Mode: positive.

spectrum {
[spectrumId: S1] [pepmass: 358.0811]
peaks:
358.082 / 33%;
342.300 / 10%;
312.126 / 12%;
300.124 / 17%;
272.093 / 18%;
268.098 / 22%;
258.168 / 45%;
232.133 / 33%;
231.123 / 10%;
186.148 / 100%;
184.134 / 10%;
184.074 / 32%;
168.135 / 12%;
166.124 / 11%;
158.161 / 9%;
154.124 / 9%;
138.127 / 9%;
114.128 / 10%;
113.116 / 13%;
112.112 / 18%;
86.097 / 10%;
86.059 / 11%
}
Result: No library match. No formula scored well. Small ions: 138.127 C9H16N+, 114.128 C7H16N+, 112.112 C7H14N+, 86.097 C5H12N+, 86.059 C4H8NO+. Eluted at 5.5 min.

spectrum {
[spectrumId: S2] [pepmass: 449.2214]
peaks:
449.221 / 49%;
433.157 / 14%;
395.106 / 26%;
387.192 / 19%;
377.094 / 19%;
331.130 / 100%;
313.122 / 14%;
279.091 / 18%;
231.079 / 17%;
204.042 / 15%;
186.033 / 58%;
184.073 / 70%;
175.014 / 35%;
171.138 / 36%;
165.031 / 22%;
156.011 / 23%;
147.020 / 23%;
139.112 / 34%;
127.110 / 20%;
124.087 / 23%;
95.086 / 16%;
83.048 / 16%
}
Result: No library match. No formula scored well. Small ions: 171.138 C10H19O2+, 95.086 C7H11+. Eluted at 5.9 min.

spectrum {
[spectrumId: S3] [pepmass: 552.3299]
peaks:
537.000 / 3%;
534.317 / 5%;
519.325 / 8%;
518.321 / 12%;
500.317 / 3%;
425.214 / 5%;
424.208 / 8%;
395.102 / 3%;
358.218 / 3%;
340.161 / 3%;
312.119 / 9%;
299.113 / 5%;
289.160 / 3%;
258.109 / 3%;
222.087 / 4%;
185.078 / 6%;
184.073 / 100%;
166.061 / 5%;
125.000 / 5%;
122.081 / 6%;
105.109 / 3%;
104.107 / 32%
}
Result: Fragments: 424.208 C18H35NO8P+, 312.119 C11H23NO7P+, 122.081 C4H12NO3+, 104.107 C5H14NO+. A weak lead: LPC 18:2;O2, C26H50NO9P, [M+H]+. (p = 0.89). Eluted at 5.4 min.

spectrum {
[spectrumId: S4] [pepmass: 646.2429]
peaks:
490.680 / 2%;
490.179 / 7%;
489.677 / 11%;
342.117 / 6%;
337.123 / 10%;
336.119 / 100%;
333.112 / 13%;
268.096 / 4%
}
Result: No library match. Candidate ion formulas, none certain: C39H36NO8+, score 0.11. Eluted at 5.6 min.

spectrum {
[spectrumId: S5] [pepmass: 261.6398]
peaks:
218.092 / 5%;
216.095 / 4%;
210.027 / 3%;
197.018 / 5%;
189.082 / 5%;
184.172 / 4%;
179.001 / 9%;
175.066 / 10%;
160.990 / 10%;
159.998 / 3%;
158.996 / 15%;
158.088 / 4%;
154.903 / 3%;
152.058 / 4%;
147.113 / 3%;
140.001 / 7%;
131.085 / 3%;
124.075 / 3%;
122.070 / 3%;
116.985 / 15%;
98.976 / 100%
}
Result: Likely inorganic or metal-containing ion. A better scan would help confirm this. (p = 0.77). Eluted at 4.7 min.

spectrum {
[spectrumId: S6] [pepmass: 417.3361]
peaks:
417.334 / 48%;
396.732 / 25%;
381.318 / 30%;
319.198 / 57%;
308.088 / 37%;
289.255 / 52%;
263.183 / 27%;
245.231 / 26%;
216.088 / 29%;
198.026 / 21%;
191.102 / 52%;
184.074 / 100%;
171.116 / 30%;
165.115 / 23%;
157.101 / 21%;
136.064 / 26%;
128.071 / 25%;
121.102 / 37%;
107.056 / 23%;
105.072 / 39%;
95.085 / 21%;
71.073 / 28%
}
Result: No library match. No formula scored well. Small ions: 157.101 C12H13+, 128.071 C6H10NO2+, 95.085 C7H11+. Eluted at 8.3 min.

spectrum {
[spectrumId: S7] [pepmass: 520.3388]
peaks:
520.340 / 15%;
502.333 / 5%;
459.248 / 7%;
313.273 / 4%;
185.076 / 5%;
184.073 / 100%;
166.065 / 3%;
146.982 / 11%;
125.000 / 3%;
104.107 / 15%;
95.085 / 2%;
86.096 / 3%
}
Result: A weak lead: LPC 18:2, C26H50NO7P, [M+H]+. (p = 0.54). Eluted at 6.4 min.

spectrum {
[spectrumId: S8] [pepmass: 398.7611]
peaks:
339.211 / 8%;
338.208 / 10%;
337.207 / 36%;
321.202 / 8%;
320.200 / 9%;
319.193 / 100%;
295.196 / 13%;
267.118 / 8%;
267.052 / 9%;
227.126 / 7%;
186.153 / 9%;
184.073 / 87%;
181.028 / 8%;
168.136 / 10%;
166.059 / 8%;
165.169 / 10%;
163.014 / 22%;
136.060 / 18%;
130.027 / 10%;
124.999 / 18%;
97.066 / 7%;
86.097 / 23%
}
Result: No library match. No formula scored well. Small ions: 86.097 C5H12N+. Eluted at 7.5 min.

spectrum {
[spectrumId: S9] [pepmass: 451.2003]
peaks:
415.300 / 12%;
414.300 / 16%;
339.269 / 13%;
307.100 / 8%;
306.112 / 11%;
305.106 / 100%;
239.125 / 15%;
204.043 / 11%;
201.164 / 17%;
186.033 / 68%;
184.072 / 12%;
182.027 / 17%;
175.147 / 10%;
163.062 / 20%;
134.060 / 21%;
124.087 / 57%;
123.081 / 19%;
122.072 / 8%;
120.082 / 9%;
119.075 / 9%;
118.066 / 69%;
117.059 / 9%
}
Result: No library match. No formula scored well. Small ions: 120.082 C8H10N+, 118.066 C8H8N+. Eluted at 5.2 min.

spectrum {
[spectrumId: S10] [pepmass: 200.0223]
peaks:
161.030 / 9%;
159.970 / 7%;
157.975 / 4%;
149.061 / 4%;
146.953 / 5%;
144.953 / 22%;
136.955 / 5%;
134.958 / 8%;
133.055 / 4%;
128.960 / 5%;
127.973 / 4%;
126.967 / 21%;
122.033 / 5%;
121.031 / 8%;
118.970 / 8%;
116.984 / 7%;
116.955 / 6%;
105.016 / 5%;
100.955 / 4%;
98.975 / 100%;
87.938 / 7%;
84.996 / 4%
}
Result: Likely inorganic or metal-containing ion. (p = 0.80). Eluted at 6.1 min.

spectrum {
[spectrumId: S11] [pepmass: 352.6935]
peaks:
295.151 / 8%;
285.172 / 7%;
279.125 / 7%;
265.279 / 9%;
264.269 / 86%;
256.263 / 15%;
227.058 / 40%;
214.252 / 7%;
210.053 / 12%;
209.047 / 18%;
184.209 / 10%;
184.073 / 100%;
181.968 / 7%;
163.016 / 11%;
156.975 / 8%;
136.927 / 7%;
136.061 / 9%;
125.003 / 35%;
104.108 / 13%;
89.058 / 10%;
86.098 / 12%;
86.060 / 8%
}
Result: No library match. No formula scored well. Small ions: 104.108 C5H14NO+, 86.060 C4H8NO+. Eluted at 7.4 min.

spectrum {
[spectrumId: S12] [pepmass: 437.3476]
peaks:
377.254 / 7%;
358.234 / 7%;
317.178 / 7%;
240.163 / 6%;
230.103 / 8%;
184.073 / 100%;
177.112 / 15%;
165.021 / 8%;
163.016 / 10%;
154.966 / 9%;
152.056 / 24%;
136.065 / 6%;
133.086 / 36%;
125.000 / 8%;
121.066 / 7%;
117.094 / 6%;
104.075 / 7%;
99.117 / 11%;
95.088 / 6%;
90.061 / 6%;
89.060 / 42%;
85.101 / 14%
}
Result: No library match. No formula scored well. Small ions: 121.066 C8H9O+, 99.117 C7H15+, 89.060 C4H9O2+, 85.101 C6H13+. Eluted at 7.0 min.

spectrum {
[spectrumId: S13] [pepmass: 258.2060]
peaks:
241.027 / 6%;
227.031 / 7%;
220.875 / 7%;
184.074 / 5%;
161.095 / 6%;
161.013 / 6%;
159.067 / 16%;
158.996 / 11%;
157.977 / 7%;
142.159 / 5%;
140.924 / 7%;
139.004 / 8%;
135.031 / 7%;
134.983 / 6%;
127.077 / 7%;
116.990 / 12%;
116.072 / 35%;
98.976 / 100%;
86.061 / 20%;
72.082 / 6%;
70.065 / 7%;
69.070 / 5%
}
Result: Assigned ions: 86.061 C4H8NO+, 70.065 C4H8N+. Tentative composition C14H28NO3+. Some main peaks are unassigned, so the spectrum may be mixed. Eluted at 5.7 min.

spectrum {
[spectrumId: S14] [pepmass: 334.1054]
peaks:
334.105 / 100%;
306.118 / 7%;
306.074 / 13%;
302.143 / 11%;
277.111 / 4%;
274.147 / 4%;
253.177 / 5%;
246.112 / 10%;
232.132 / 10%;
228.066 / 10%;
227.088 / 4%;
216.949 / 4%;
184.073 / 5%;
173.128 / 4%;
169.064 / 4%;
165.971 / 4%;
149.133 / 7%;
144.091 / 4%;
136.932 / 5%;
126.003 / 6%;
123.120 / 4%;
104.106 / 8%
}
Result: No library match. No formula scored well. Mass differences fit C2H4 to 306.074. Small ions: 149.133 C11H17+. Eluted at 5.3 min.

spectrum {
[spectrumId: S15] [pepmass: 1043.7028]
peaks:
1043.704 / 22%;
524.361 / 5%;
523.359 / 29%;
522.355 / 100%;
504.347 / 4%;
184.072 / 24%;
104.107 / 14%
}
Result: Composition C52H105N2O14P2+; not identified further. Some main peaks are unassigned, so the spectrum may be mixed. Eluted at 6.7 min.

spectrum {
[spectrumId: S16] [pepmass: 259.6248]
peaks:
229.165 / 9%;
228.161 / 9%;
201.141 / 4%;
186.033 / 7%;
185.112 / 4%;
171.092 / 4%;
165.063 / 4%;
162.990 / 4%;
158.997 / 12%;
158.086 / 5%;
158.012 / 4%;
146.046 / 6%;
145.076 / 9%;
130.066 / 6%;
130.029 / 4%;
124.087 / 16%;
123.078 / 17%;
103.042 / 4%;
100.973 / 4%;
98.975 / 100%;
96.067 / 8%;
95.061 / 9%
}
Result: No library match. No formula scored well. Eluted at 4.9 min.

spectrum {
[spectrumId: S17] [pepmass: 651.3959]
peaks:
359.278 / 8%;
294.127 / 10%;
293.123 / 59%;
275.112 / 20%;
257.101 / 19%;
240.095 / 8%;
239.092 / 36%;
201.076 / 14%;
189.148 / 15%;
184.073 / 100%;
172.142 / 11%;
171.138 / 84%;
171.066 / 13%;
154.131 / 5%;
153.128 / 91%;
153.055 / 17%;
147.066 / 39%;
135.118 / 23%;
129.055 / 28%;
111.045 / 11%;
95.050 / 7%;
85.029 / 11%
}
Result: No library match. No formula scored well. Small ions: 153.128 C10H17O+, 153.055 C8H9O3+, 129.055 C6H9O3+, 111.045 C6H7O2+, 85.029 C4H5O2+. Eluted at 6.7 min.

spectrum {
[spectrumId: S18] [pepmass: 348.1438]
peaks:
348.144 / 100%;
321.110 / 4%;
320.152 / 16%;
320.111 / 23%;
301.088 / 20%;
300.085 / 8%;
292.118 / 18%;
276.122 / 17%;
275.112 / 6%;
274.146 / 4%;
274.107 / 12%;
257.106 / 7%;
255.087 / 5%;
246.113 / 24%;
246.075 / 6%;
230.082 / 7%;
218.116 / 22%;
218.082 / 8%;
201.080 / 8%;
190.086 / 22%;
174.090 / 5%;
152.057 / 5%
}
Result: Assigned ions: 320.111 C16H18NO6+, 246.113 C14H16NO3+, 218.116 C13H16NO2+, 190.086 C11H12NO2+. Likely formula C18H21NO6 ([M+H]+, ion C18H22NO6+). (p = 0.74). Eluted at 4.8 min.
Chance of each structure for C18H21NO6 [M+H]+: 0.08 COC(=O)COc1ccc2c(=O)c(C)c(N3CCOCC3)oc2c1C | 0.08 Cavinine, COc1c2c(cc3c1OCO3)C13C(O)CN(C2)C1CC(OC)C1OC13 | 0.03 CCOC(=O)C12OC34N(CCCC3(CC)C1=O)C(=O)CC41C=COC21 | 0.81 none of these

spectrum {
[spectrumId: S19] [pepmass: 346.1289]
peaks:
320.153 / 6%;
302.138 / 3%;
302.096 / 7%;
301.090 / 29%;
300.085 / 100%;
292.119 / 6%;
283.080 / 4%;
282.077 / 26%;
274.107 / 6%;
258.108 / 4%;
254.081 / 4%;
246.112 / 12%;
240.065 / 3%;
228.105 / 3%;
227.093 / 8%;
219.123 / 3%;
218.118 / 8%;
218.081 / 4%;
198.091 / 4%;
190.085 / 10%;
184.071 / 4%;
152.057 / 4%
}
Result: Fragments: 300.085 C16H14NO5+, 282.077 C16H12NO4+, 274.107 C15H16NO4+, 246.112 C14H16NO3+, 227.093 C11H15O5+, 218.118 C13H16NO2+. Likely formula C18H19NO6 ([M+H]+, ion C18H20NO6+). (p = 0.76). Eluted at 4.7 min.

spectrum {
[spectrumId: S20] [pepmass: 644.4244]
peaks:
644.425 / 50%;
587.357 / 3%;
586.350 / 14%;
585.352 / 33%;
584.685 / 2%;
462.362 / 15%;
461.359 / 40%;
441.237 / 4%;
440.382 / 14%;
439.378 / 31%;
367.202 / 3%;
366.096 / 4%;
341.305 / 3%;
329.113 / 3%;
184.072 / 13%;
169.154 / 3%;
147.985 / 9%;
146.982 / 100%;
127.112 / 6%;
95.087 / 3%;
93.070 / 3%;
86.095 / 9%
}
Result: Fragments: 586.350 C28H54NNaO8P+, 585.352 C29H55NaO8P+, 146.982 C2H5NaO4P+, 86.095 C5H12N+. Likely the lipid PC 24:0 (C32H64NO8P, [M+Na]+). (p = 0.89). Eluted at 9.1 min.

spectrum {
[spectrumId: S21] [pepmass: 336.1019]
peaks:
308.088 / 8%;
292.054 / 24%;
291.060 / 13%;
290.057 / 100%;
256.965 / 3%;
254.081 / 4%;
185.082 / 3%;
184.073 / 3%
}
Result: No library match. Candidate ion formulas, none certain: C15H18N3O4S+, score 0.09. Eluted at 5.5 min.

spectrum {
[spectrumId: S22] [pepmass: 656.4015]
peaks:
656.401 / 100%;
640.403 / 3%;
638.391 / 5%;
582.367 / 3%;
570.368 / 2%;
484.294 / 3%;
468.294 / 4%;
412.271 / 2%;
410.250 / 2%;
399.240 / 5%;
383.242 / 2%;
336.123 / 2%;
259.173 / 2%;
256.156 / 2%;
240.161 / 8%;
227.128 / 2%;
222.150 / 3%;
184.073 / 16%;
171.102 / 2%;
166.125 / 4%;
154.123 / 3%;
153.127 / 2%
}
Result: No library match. No formula scored well. Mass differences fit H2O to 638.391. Small ions: 154.123 C9H16NO+. Eluted at 6.7 min.

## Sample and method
Mass spectrometer: impact
Preparation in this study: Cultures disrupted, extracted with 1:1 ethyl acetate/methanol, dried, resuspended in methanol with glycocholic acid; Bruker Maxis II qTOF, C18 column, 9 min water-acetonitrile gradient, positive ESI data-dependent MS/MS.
This injection: medium: Soothill artificial sputum medium; setting: static 24-well plate, 37 C; time: 72 h; run type: medium control
Study: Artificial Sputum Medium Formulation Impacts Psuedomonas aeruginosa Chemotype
